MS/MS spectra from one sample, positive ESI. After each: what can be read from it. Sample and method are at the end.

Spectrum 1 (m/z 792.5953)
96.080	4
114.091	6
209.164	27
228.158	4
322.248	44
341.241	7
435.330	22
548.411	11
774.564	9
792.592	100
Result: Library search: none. No formula scored well. By mass alone: 114.091 C6H12NO+, 96.080 C6H10N+. Eluted at 291 s.

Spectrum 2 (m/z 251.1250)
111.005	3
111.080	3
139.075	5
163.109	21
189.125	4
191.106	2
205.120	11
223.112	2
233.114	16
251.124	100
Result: C12H20NaO4+; most likely C12H20O4 as [M+Na]+. No structure assigned. Estimated probability 0.87. Eluted at 277 s.

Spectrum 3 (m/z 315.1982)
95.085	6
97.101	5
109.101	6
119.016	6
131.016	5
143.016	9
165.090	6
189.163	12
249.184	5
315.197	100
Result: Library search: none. Tentative formulas, best first: C17H31O3S+ 0.62. By mass alone: 109.101 C8H13+, 97.101 C7H13+, 95.085 C7H11+. Eluted at 307 s.

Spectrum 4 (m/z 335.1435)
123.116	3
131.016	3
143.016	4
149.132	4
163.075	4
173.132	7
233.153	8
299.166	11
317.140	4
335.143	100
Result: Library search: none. No formula scored well. Losses from the precursor: HCl to 299.166. By mass alone: 173.132 C13H17+, 149.132 C11H17+, 123.116 C9H15+. Eluted at 260 s.

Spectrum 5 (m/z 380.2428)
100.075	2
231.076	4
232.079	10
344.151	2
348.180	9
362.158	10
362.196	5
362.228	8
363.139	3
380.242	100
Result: Ion formula probably C21H34NO5+. Eluted at 253 s.

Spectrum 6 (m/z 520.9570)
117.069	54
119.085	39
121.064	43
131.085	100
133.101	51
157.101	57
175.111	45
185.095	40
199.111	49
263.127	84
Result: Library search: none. No formula scored well. By mass alone: 157.101 C12H13+, 131.085 C10H11+, 117.069 C9H9+. Eluted at 288 s.

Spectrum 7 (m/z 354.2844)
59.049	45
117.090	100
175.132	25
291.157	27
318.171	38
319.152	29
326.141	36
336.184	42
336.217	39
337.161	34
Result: Composition C17H40NO6+; not identified further. This scan alone may not settle the call. Eluted at 300 s.

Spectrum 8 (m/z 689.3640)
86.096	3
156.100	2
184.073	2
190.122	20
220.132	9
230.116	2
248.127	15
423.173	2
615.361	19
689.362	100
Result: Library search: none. Tentative formulas, best first: C36H53N2O11+ 0.22. Losses from the precursor: C2H2O3 to 615.361. By mass alone: 86.096 C5H12N+. Eluted at 304 s.

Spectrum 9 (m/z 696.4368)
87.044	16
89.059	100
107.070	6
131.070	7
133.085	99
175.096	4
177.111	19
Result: Likely HO-PEG15-OH, OCCOCCOCCOCCOCCOCCOCCOCCOCCOCCOCCOCCOCCOCCOCCO (C30H62O16, [M+NH4]+). Likely class: Organooxygen compounds. Estimated probability 0.89. Eluted at 264 s.
Ranked candidates for C30H62O16 [M+NH4]+: 0.89 HO-PEG15-OH, OCCOCCOCCOCCOCCOCCOCCOCCOCCOCCOCCOCCOCCOCCOCCO | 0.11 other

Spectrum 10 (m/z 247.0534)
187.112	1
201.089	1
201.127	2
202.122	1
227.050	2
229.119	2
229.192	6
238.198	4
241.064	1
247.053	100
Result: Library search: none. No formula scored well. Eluted at 275 s.

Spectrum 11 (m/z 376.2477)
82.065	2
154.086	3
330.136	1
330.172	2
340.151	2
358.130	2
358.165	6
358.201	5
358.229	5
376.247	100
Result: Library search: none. No formula scored well. By mass alone: 154.086 C8H12NO2+, 82.065 C5H8N+. Eluted at 288 s.

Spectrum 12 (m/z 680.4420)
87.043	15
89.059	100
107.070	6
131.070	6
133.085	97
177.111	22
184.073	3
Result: C30H66NO15+; most likely C30H62O15 as [M+NH4]+. No structure assigned. Likely class: Organooxygen compounds. Estimated probability 0.87. Eluted at 258 s.
Ranked candidates for C30H62O15 [M+NH4]+: 0.43 CCOCCOCCOCCOCCOCCOCCOCCOCCOCCOCCOCCOCCOCCOCCO | 0.17 OCCOCCOCCOCCOCCOCCOCCCCOCCOCCOCCOCCOCCOCCOCCO | 0.40 other

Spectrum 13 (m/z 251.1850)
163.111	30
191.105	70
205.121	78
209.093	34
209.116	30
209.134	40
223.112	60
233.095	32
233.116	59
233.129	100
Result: Composition C12H27O5+; not identified further. This scan alone may not settle the call. Eluted at 256 s.

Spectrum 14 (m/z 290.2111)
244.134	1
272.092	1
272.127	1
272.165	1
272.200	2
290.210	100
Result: Composition C18H28NO2+; not identified further. Eluted at 270 s.

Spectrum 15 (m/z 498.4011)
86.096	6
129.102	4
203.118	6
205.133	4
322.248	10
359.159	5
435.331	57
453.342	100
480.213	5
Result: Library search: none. No formula scored well. Losses from the precursor: C2H7N to 453.342. By mass alone: 86.096 C5H12N+. Eluted at 236 s.

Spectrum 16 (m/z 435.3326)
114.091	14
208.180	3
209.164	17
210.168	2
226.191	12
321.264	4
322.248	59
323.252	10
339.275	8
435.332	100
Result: Ion formula probably C24H43N4O3+. Estimated probability 0.57. Eluted at 236 s.

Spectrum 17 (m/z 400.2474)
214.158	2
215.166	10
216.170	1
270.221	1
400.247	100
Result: Ion formula probably C24H34NO4+. This scan alone may not settle the call. Estimated probability 0.79. Eluted at 289 s.

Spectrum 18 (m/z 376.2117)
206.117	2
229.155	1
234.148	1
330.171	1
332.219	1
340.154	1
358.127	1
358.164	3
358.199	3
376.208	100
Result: Composition C21H30NO5+; not identified further. Another ion of the same compound would help confirm this. Eluted at 261 s.

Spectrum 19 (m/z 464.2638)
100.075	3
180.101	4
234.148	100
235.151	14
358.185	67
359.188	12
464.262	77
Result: Ion formula probably C25H38NO7+. Estimated probability 0.54. Eluted at 276 s.

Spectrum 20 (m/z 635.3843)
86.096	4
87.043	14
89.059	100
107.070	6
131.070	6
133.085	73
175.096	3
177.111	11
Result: Likely HO-PEG14-OH, OCCOCCOCCOCCOCCOCCOCCOCCOCCOCCOCCOCCOCCOCCO (C28H58O15, [M+H]+). Likely class: Organooxygen compounds. Estimated probability 0.83. Eluted at 258 s.
Ranked candidates for C28H58O15 [M+H]+: 0.83 HO-PEG14-OH, OCCOCCOCCOCCOCCOCCOCCOCCOCCOCCOCCOCCOCCOCCO | 0.17 other

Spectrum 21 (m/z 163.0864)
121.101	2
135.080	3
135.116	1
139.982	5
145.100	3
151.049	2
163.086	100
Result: Ion formula probably C9H11N2O+. Eluted at 287 s.

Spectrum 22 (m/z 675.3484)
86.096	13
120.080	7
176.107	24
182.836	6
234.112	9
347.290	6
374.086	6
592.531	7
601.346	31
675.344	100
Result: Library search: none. No formula scored well. Losses from the precursor: C2H2O3 to 601.346. By mass alone: 120.080 C8H10N+, 86.096 C5H12N+. Eluted at 296 s.

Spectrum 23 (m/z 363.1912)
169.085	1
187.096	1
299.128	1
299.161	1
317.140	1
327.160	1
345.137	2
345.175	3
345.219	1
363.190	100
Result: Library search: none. No formula scored well. By mass alone: 169.085 C9H13O3+. Eluted at 268 s.

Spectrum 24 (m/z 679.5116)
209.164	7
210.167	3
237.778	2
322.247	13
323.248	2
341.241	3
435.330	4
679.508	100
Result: Ion formula probably C36H67N6O6+. This scan alone may not settle the call. Estimated probability 0.79. Eluted at 278 s.

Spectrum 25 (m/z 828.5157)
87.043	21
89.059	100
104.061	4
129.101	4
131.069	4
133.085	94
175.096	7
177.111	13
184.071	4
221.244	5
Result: Tentatively OCCOCCOCCOCCOCCOCCOCCOCCOCCOCCOCCOCCOCCOCCOCCOCCOCCOCCO (C36H74O19, [M+NH4]+). Likely class: Organooxygen compounds. Estimated probability 0.69. Eluted at 285 s.
Ranked candidates for C36H74O19 [M+NH4]+: 0.69 OCCOCCOCCOCCOCCOCCOCCOCCOCCOCCOCCOCCOCCOCCOCCOCCOCCOCCO | 0.31 other

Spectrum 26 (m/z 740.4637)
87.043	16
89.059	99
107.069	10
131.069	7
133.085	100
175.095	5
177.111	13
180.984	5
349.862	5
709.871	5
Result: Likely HO-PEG16-OH, OCCOCCOCCOCCOCCOCCOCCOCCOCCOCCOCCOCCOCCOCCOCCOCCO (C32H66O17, [M+NH4]+). Likely class: Organooxygen compounds. Estimated probability 0.82. Eluted at 272 s.
Ranked candidates for C32H66O17 [M+NH4]+: 0.82 HO-PEG16-OH, OCCOCCOCCOCCOCCOCCOCCOCCOCCOCCOCCOCCOCCOCCOCCOCCO | 0.18 other

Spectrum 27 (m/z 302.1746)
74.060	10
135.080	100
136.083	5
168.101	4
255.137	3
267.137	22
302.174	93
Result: Tentatively 4-[2-[4-(3-amino-2-hydroxypropoxy)phenyl]propan-2-yl]phenol, CC(C)(c1ccc(O)cc1)c1ccc(OCC(O)CN)cc1 (C18H23NO3, [M+H]+). Likely class: Benzene and substituted derivatives. Estimated probability 0.60. Eluted at 299 s.
Ranked candidates: 0.60 4-[2-[4-(3-amino-2-hydroxypropoxy)phenyl]propan-2-yl]phenol, CC(C)(c1ccc(O)cc1)c1ccc(OCC(O)CN)cc1 as [M+H]+ | 0.03 4-[2-[4-(oxiran-2-ylmethoxy)phenyl]propan-2-yl]phenol, CC(C)(c1ccc(O)cc1)c1ccc(OCC2CO2)cc1 as [M+NH4]+ | 0.37 other

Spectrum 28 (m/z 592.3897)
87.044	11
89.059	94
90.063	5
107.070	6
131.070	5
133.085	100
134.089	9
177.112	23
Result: C26H58NO13+; most likely C26H54O13 as [M+NH4]+. No structure assigned. Likely class: Organooxygen compounds. Estimated probability 0.77. Eluted at 241 s.
Ranked candidates for C26H54O13 [M+NH4]+: 0.43 CCOCCOCCOCCOCCOCCOCCOCCOCCOCCOCCOCCOCCO | 0.05 OCCOCCOCCOCCOCCOCCCCOCCOCCOCCOCCOCCOCCO | 0.52 other

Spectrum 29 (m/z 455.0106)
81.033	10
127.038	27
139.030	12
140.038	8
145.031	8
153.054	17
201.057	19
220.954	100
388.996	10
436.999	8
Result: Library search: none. No formula scored well. By mass alone: 153.054 C8H9O3+, 127.038 C6H7O3+, 81.033 C5H5O+. Eluted at 273 s.

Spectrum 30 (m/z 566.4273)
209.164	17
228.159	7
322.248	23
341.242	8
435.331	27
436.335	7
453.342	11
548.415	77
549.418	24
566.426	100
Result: C30H56N5O5+; most likely C30H55N5O5 as [M+H]+. No structure assigned. Estimated probability 0.85. Eluted at 261 s.
Ranked candidates for C30H55N5O5 [M+H]+: 0.45 O=C1CCCCCNC(=O)CCCCCNC(=O)CCCCCNC(=O)CCCCCNC(=O)CCCCCN1 | 0.55 other

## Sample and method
Source given for the study: environmental samples
Instrument: LTQ Orbitrap Elite
Method: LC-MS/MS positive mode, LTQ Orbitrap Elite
Setting: surf zone
Latitude and longitude as deposited: 32.87 N, 117.26 W
Material: seawater or river water
Extract: PPL solid-phase extraction
Study: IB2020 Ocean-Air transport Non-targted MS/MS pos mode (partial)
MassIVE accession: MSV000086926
